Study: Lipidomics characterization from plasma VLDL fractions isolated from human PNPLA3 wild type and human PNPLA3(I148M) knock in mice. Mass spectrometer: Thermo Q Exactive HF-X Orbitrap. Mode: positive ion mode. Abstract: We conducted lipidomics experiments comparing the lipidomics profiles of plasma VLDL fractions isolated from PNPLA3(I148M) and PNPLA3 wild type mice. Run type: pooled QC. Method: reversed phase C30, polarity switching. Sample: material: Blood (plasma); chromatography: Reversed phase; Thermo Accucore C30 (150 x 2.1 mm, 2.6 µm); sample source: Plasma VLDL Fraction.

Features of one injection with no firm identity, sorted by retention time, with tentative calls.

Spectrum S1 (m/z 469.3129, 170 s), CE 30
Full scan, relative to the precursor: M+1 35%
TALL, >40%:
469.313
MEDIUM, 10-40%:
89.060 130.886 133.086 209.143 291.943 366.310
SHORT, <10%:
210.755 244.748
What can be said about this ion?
Likely Tetraethylene glycol di(2-ethylhexanoate), CCCCC(CC)C(=O)OCCOCCOCCOCCOC(=O)C(CC)CCCC (C24H46O7, [M+Na]+). This ion alone may not settle the call. Confidence 0.70.

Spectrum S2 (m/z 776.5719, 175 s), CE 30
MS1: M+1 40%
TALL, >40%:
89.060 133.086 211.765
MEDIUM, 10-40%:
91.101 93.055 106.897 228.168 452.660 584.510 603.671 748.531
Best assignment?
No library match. No formula scored well. Low-mass fragments fit 133.086 C6H13O3+, 89.060 C4H9O2+.

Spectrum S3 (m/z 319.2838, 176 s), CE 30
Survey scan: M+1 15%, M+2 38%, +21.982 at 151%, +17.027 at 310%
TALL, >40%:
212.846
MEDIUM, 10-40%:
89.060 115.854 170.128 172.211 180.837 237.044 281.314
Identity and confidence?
Tentative composition C18H39O4+. This ion alone may not settle the call. Much of the strong signal is not assigned to this ion.

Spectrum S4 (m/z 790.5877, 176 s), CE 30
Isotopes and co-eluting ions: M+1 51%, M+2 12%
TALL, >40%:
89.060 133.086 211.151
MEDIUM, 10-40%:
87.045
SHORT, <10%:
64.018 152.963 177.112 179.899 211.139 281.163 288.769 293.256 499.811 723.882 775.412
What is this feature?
Tentative composition C39H84NO14+. The call may need more than this one scan. Confidence 0.76.
Ranked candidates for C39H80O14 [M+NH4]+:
CCCCCCCCCCCCCOCCOCCOCCOCCOCCOCCOCCOCCOCCOCCOCCOCCOCCO: 19%
CC(C)CCCCCCCCCCOCCOCCOCCOCCOCCOCCOCCOCCOCCOCCOCCOCCOCCO: 3%
something else: 78%
Peak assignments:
177.112 = C8H17O4+
133.086 = C6H13O3+
89.060 = C4H9O2+
87.045 = C4H7O2+

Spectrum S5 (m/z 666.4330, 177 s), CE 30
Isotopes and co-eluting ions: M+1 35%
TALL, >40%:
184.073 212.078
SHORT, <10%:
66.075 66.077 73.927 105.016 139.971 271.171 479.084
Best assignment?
Tentative composition C33H65NO10P+. Confidence 0.69.
Peak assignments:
184.073 = C5H15NO4P+

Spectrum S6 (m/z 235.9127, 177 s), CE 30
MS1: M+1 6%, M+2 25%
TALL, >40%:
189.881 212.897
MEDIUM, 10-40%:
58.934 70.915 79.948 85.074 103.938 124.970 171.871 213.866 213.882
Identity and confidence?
Reads as inorganic or metal-containing ion. Confidence 0.80.

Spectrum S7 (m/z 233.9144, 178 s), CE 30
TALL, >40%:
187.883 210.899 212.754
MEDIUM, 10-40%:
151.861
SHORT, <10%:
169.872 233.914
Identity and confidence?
Reads as inorganic or metal-containing ion. Confidence 0.65. The spectrum may be mixed.

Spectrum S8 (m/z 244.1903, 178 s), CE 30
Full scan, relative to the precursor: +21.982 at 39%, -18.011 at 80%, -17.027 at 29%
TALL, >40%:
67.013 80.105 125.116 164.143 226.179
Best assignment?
Tentative composition C13H26NO3+.

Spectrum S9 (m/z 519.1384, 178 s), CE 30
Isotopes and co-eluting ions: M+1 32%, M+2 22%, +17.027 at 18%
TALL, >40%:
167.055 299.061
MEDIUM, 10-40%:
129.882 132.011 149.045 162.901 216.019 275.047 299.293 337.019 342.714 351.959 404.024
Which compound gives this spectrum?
Reads as siloxane background ion. A better scan would help confirm this. Confidence 0.93.

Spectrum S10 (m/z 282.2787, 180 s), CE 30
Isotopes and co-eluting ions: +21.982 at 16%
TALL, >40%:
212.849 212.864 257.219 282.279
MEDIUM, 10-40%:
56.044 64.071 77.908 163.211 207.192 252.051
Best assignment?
Tentative composition C18H36NO+. May be an in-source fragment. Much of the strong signal is not assigned to this ion.

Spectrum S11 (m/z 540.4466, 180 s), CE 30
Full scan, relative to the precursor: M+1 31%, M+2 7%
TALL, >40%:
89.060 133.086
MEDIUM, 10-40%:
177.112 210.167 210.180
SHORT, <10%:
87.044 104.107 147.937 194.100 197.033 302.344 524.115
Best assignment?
Tentatively CCCCCCCCCCCCCCOCCOCCOCCOCCOCCOCCOCCO or a related isomer (C28H58O8, [M+NH4]+). Confidence 0.51.
Ranked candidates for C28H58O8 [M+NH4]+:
CCCCCCCCCCCCCCOCCOCCOCCOCCOCCOCCOCCO: 34%
something else: 66%
Peak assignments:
87.044 = C4H7O2+

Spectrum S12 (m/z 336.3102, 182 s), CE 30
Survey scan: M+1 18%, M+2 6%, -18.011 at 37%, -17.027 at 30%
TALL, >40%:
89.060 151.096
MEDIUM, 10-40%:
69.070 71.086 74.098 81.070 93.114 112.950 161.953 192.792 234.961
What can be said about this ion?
Tentatively Triethylene Glycol Monododecyl Ether, CCCCCCCCCCCCOCCOCCOCCO or a related isomer (C18H38O4, [M+NH4]+). Confidence 0.65.
Ranked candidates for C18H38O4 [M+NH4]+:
Triethylene Glycol Monododecyl Ether, CCCCCCCCCCCCOCCOCCOCCO: 65%
something else: 35%
Peak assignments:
151.096 = C6H15O4+
81.070 = C6H9+
71.086 = C5H11+
69.070 = C5H9+

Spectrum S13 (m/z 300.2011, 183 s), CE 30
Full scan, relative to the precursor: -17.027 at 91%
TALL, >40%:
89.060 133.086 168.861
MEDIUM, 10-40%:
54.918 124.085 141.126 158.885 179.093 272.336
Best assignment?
Tentative composition C12H30NO7+. This ion alone may not settle the call.

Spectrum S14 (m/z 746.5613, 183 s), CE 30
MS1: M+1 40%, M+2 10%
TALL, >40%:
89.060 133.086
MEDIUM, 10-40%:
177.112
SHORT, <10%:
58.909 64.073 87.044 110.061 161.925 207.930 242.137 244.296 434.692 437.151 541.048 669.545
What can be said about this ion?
Tentatively CCCCCCCCCCCCCOCCOCCOCCOCCOCCOCCOCCOCCOCCOCCOCCOCCO or a related isomer (C37H76O13, [M+NH4]+). Confidence 0.52.
Ranked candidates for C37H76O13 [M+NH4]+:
CCCCCCCCCCCCCOCCOCCOCCOCCOCCOCCOCCOCCOCCOCCOCCOCCO: 40%
CC(C)CCCCCCCCCCOCCOCCOCCOCCOCCOCCOCCOCCOCCOCCOCCOCCO: 4%
something else: 56%
Peak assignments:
177.112 = C8H17O4+
133.086 = C6H13O3+
89.060 = C4H9O2+
87.044 = C4H7O2+

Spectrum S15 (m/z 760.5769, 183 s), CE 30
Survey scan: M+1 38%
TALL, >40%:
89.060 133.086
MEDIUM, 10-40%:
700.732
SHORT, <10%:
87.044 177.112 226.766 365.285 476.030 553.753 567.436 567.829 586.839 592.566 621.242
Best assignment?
Likely formula C38H78O13 ([M+NH4]+, ion C38H82NO13+). Confidence 0.77.
Ranked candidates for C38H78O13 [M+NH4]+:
CCCCCCCCCCCCCCOCCOCCOCCOCCOCCOCCOCCOCCOCCOCCOCCOCCO: 36%
something else: 64%
Peak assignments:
365.285 = C26H37O+
177.112 = C8H17O4+
133.086 = C6H13O3+
89.060 = C4H9O2+
87.044 = C4H7O2+

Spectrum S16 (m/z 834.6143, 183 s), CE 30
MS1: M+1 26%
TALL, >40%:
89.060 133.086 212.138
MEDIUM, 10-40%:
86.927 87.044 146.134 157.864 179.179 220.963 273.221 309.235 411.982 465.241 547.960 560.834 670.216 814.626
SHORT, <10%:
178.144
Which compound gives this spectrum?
Tentative composition C41H88NO15+. A better scan would help confirm this.
